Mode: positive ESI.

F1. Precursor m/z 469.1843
67.0542 [237] C5H7+
95.0489 [1000] C6H7O+
96.0522 [44]
125.0594 [78] C7H9O2+
153.0542 [46] C8H9O3+
175.0749 [61] C11H11O2+
181.0490 [62] C9H9O4+
203.1061 [50] C13H15O2+
221.0805 [168] C12H13O4+
221.1159 [133] C13H17O3+
222.0214 [45]
222.0864 [106]
231.1009 [97] C14H15O3+
233.1165 [64] C14H17O3+
249.1115 [151] C14H17O4+
ID: Ion C26H29O8+, likely [M+H]+ of C26H28O8; structure open. Estimated probability 0.75. It comes off at 5.4 min.

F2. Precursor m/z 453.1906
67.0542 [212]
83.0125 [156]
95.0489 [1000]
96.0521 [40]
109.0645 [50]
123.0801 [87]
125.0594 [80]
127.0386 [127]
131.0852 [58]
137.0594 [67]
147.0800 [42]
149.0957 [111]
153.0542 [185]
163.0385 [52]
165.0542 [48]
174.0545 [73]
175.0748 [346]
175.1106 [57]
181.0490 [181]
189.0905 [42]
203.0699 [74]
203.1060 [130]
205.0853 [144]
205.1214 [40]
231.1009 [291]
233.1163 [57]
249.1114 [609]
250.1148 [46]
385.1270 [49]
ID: Candidate ion formulas, none certain: C26H29O7+ 0.29. By mass alone: 153.0542 C8H9O3+, 149.0957 C10H13O+, 131.0852 C10H11+, 127.0386 C6H7O3+, 125.0594 C7H9O2+, 123.0801 C8H11O+, 95.0489 C6H7O+, 83.0125 C4H3O2+, 67.0542 C5H7+. It comes off at 5.3 min.

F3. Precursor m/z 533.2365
67.0542 [236] C5H7+
95.0489 [1000] C6H7O+
96.0522 [66]
109.0646 [46] C7H9O+
137.0958 [123] C9H13O+
165.0906 [46] C10H13O2+
175.0749 [51] C11H11O2+
181.0489 [61] C9H9O4+
184.0729 [71]
191.0698 [41] C11H11O3+
193.0857 [41] C11H13O3+
231.1012 [63] C14H15O3+
233.1167 [50] C14H17O3+
249.1116 [87] C14H17O4+
271.0937 [142]
285.0719 [43]
285.1338 [42]
451.1350 [564]
452.1381 [86]
501.2098 [69] C27H33O9+
ID: Tentative composition C28H37O10+. Estimated probability 0.84. It comes off at 5.3 min.

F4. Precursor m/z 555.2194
67.0542 [255] C5H7+
81.0697 [43] C6H9+
95.0489 [1000] C6H7O+
95.0853 [56] C7H11+
96.0522 [67]
111.0801 [83] C7H11O+
123.0800 [44] C8H11O+
139.0750 [123] C8H11O2+
181.0490 [72] C9H9O4+
184.0729 [128] C9H12O4+•
249.1113 [115] C14H17O4+
273.1112 [68] C16H17O4+
289.1052 [40] C16H17O5+
307.1145 [111] C14H20NaO6+
451.2079 [61] C25H32NaO6+
537.2114 [71]
555.2179 [122] C28H36NaO10+ precursor
ID: Tentative composition C28H36NaO10+. Another ion of the same compound would help confirm this. Estimated probability 0.80. It comes off at 5.3 min.

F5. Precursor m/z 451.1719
67.0542 [101] C5H7+
95.0489 [325] C6H7O+
105.0696 [28] C8H9+
174.0544 [23]
188.1429 [34]
233.1165 [32] C14H17O3+
330.1660 [14]
357.1320 [69] C20H21O6+
383.1105 [17]
390.1874 [37]
407.1817 [272] C23H28NaO5+
408.1856 [40]
433.1560 [22]
451.1705 [1000] C24H28NaO7+ precursor
ID: Ion C24H28NaO7+, likely [M+Na]+ of C24H28O7; structure open. Another ion of the same compound would help confirm this. Estimated probability 0.77. It comes off at 5.3 min.

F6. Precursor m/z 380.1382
91.0540 [440] C7H7+ benzyl/tropylium
132.0804 [897] C9H10N+
133.0839 [47]
323.1168 [153] C22H15N2O+
380.1382 [1000] C24H18N3O2+ precursor
ID: Likely Benzomalvin B, CN1C(=O)c2ccccc2-n2c(nc3ccccc3c2=O)C1=Cc1ccccc1 (C24H17N3O2, [M+H]+). Estimated probability 0.72. It comes off at 5.4 min.
Candidates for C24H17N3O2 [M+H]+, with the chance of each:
- 0.72 Benzomalvin B, CN1C(=O)c2ccccc2-n2c(nc3ccccc3c2=O)C1=Cc1ccccc1
- 0.28 not listed

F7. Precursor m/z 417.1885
67.0542 [244] C5H7+
95.0489 [1000] C6H7O+
96.0522 [58]
167.0699 [51] C9H11O3+
181.0490 [70] C9H9O4+
233.1166 [181] C14H17O3+
238.1069 [92]
249.1114 [178] C14H17O4+
399.1811 [46]
ID: Ion C23H29O7+, likely [M+H]+ of C23H28O7; structure open. Estimated probability 0.79. It comes off at 5.3 min.
Candidates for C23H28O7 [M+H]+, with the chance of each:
- 0.18 JBIR-59, CC=CC=CC(O)=C1C(=O)C(C)=C(O)C2(C)OC3(O)C(C)(O)C(C)=CC(=O)C3(C)C12
- 0.82 not listed

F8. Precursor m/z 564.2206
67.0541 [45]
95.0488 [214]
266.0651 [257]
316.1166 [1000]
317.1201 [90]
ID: Candidate ion formulas, none certain: C29H35NNaO9+ 0.12. By mass alone: 95.0488 C6H7O+. It comes off at 5.3 min.

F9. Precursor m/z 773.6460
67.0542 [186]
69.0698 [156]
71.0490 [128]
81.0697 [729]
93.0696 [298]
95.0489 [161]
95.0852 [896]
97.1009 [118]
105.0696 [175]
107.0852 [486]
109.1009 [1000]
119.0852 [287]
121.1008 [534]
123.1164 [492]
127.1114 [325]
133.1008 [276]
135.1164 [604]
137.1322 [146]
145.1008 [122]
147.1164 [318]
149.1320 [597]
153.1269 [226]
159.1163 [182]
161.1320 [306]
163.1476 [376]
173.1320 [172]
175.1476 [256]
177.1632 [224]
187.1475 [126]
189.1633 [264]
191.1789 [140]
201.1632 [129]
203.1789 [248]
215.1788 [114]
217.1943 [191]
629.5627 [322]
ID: By mass alone: 173.1320 C13H17+, 163.1476 C12H19+, 161.1320 C12H17+, 159.1163 C12H15+, 153.1269 C10H17O+, 149.1320 C11H17+, 147.1164 C11H15+, 145.1008 C11H13+, 137.1322 C10H17+, 135.1164 C10H15+, 133.1008 C10H13+, 127.1114 C8H15O+, 123.1164 C9H15+, 121.1008 C9H13+, 119.0852 C9H11+, 109.1009 C8H13+, 107.0852 C8H11+, 105.0696 C8H9+, 97.1009 C7H13+, 95.0852 C7H11+, 95.0489 C6H7O+, 93.0696 C7H9+, 81.0697 C6H9+, 71.0490 C4H7O+, 69.0698 C5H9+, 67.0542 C5H7+. It comes off at 5.3 min.

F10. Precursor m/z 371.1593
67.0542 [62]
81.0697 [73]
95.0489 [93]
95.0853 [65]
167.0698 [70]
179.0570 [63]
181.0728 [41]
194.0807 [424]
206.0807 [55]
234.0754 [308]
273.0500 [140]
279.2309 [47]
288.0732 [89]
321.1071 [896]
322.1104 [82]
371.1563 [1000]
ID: By mass alone: 95.0853 C7H11+, 95.0489 C6H7O+, 81.0697 C6H9+, 67.0542 C5H7+. It comes off at 5.4 min.

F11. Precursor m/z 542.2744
67.0542 [249] C5H7+
95.0489 [1000] C6H7O+
96.0522 [53]
111.0802 [50] C7H11O+
159.1164 [49] C12H15+
181.0491 [82] C9H9O4+
184.0730 [182] C9H12O4+•
203.1059 [40] C13H15O2+
231.1010 [113] C14H15O3+
233.1164 [49] C14H17O3+
249.1112 [93] C14H17O4+
273.1115 [128] C16H17O4+
479.2053 [67] C28H31O7+
497.2157 [135] C28H33O8+
ID: Tentative composition C30H40NO8+. A better scan would help confirm this. Estimated probability 0.86. It comes off at 5.4 min.

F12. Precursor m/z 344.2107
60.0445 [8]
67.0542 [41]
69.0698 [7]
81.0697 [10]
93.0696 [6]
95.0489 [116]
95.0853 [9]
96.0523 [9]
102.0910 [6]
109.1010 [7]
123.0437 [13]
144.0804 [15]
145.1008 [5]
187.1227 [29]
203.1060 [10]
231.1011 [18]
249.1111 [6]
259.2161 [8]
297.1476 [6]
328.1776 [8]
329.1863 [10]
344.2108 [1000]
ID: By mass alone: 144.0804 C10H10N+, 123.0437 C7H7O2+, 109.1010 C8H13+, 102.0910 C5H12NO+, 95.0853 C7H11+, 95.0489 C6H7O+, 81.0697 C6H9+, 69.0698 C5H9+, 67.0542 C5H7+, 60.0445 C2H6NO+. It comes off at 5.3 min.

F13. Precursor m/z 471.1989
67.0542 [241] C5H7+
95.0489 [1000] C6H7O+
96.0522 [66]
123.0800 [53] C8H11O+
132.0441 [44]
135.0436 [45] C8H7O2+
169.0491 [137] C8H9O4+
175.0750 [47] C11H11O2+
177.0907 [42] C11H13O2+
181.0490 [66] C9H9O4+
203.1061 [92] C13H15O2+
205.0851 [65] C12H13O3+
219.1009 [383] C13H15O3+
221.1158 [41] C13H17O3+
223.0954 [79] C12H15O4+
231.1011 [56] C14H15O3+
233.1166 [54] C14H17O3+
249.1113 [145] C14H17O4+
271.1317 [54] C17H19O3+
443.2049 [141] C25H31O7+
ID: Tentative composition C26H31O8+. The call may need more than this one scan. Estimated probability 0.63. It comes off at 5.3 min.

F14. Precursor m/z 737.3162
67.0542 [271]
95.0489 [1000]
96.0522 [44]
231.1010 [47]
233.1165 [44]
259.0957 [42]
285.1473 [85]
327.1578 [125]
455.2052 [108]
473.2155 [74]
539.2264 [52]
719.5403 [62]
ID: Candidate ion formulas, none certain: C40H49O13+ 0.19. By mass alone: 95.0489 C6H7O+, 67.0542 C5H7+. It comes off at 5.3 min.

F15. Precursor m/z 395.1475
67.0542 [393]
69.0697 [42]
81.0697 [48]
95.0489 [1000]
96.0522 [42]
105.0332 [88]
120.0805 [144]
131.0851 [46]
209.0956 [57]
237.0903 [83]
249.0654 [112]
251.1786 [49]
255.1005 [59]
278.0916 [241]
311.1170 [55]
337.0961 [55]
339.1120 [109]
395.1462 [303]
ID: By mass alone: 120.0805 C8H10N+, 95.0489 C6H7O+, 67.0542 C5H7+. It comes off at 5.4 min.

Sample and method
Organism listed for the study: Alternaria
Instrument: Q Exactive
Study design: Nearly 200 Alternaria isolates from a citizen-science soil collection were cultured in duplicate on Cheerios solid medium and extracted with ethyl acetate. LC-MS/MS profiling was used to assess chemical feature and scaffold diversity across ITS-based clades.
Time: 3 weeks
Extract: ethyl acetate
Material: fungal culture extract
Method: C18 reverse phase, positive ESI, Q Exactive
Title: Chemical and Genetic Fungal Diversity
Tags: LCMS, ALTERNARIA
